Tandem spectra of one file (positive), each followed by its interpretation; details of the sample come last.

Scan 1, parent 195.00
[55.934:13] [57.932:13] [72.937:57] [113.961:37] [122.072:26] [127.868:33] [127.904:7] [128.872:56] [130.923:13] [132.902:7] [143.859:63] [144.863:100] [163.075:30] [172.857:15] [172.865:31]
Reads as inorganic or metal-containing ion. Observed at 1199 s.

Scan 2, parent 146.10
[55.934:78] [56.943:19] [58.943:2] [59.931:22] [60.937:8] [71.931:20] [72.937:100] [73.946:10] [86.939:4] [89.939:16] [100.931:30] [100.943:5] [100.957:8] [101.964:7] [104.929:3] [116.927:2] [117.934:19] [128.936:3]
Reads as inorganic or metal-containing ion. Observed at 1200 s.

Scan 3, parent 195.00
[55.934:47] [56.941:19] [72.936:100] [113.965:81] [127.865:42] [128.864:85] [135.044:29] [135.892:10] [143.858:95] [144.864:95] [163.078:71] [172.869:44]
Reads as inorganic or metal-containing ion. Observed at 1201 s.

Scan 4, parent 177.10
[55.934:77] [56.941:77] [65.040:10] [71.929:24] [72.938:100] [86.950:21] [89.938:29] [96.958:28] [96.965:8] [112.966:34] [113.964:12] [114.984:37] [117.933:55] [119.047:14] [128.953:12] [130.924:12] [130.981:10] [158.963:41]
Reads as inorganic or metal-containing ion. Observed at 1201 s.

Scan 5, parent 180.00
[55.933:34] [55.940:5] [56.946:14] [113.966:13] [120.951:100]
Reads as inorganic or metal-containing ion. A better scan would help confirm this. Observed at 1198 s.

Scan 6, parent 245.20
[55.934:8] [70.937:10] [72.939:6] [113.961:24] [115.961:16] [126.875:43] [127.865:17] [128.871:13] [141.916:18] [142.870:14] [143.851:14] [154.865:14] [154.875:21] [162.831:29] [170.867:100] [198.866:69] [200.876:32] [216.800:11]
Reads as inorganic or metal-containing ion. A better scan would help confirm this. Observed at 1199 s.

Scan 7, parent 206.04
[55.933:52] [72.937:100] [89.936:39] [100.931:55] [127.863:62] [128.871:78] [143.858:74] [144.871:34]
Reads as inorganic or metal-containing ion. A better scan would help confirm this. Observed at 1200 s.

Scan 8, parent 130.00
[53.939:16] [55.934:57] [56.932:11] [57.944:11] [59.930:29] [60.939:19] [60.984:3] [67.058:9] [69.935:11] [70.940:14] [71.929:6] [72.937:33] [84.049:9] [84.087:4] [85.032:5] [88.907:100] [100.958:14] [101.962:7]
Reads as inorganic or metal-containing ion. Observed at 1198 s.

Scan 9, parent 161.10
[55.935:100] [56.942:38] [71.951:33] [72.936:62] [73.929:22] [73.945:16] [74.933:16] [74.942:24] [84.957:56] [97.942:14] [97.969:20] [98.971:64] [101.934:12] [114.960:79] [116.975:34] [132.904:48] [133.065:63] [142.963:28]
Reads as inorganic or metal-containing ion. Observed at 1200 s.

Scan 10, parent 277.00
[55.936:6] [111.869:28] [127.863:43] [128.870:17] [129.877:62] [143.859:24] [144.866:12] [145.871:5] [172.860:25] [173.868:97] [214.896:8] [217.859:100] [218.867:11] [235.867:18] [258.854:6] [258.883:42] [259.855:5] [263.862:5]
Reads as inorganic or metal-containing ion. Observed at 1198 s.

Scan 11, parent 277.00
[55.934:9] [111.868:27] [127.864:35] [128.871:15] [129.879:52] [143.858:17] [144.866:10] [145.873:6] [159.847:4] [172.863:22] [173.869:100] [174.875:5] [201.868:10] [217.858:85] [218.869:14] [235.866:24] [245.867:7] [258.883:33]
Reads as inorganic or metal-containing ion. Observed at 1201 s.

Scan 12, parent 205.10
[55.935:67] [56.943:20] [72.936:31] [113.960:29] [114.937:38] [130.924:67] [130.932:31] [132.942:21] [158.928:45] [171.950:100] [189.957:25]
Reads as inorganic or metal-containing ion. A better scan would help confirm this. Observed at 1201 s.

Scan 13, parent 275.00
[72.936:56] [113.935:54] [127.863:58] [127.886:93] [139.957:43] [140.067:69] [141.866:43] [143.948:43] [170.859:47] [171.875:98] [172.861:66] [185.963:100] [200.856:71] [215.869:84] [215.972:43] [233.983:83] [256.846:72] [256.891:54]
Reads as inorganic or metal-containing ion. A better scan would help confirm this. Observed at 1199 s.

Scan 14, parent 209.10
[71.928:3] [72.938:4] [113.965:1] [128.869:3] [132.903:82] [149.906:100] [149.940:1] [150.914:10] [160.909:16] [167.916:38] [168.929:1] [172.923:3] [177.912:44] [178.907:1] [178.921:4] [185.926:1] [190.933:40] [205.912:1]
Reads as inorganic or metal-containing ion. Observed at 1199 s.

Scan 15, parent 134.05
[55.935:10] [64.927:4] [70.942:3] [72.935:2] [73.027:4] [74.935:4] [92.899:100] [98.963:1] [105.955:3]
Reads as inorganic or metal-containing ion. Observed at 1200 s.

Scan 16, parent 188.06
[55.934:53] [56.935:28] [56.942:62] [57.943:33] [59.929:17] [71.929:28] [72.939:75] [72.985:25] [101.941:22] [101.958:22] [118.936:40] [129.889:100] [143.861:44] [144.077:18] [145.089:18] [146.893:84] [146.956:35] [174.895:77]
Reads as inorganic or metal-containing ion. A better scan would help confirm this. Observed at 1200 s.

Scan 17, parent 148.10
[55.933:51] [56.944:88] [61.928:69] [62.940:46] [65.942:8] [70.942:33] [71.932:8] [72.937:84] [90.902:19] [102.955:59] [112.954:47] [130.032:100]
Reads as inorganic or metal-containing ion. A better scan would help confirm this. Observed at 1200 s.

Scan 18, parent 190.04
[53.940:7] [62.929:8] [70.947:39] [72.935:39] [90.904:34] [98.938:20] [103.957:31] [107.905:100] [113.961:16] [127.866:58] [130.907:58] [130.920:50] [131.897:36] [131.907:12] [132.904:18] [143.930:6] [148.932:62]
Reads as inorganic or metal-containing ion. Observed at 1200 s.

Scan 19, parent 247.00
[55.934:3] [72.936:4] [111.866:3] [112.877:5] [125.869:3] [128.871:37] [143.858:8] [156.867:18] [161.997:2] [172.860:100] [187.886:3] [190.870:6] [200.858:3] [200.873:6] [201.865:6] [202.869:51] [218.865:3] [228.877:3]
Reads as inorganic or metal-containing ion. Observed at 1199 s.

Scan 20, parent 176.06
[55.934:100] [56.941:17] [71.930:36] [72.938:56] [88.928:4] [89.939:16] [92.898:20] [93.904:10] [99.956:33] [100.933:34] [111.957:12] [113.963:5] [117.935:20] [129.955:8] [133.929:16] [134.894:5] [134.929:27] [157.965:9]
Reads as inorganic or metal-containing ion. Observed at 1199 s.

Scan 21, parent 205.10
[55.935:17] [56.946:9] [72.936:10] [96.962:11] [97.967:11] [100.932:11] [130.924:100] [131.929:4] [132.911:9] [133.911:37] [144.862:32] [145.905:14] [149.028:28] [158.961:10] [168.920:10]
Reads as inorganic or metal-containing ion. A better scan would help confirm this. Observed at 1198 s.

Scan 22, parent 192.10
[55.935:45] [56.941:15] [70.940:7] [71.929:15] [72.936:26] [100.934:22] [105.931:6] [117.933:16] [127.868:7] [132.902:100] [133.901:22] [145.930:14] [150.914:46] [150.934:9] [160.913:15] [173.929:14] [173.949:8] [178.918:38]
Reads as inorganic or metal-containing ion. Observed at 1200 s.

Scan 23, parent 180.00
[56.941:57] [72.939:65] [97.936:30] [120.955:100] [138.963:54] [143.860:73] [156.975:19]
Reads as inorganic or metal-containing ion. Observed at 1201 s.

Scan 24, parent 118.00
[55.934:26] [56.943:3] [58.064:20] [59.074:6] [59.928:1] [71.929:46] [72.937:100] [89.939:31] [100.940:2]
Reads as inorganic or metal-containing ion. Observed at 1198 s.

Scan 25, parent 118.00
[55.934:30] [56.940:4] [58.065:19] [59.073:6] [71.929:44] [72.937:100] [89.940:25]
Reads as inorganic or metal-containing ion. Observed at 1201 s.

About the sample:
Source: Mus musculus
Acquired on: ABI Sciex 5600 TripleTOF
Preparation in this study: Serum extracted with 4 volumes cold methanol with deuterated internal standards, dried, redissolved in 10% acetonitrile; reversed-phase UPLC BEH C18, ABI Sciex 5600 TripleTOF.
Genotype: Ahr heterozygous (Ahr+/-)
Material: serum
Treatment: none (chow diet)
Sample: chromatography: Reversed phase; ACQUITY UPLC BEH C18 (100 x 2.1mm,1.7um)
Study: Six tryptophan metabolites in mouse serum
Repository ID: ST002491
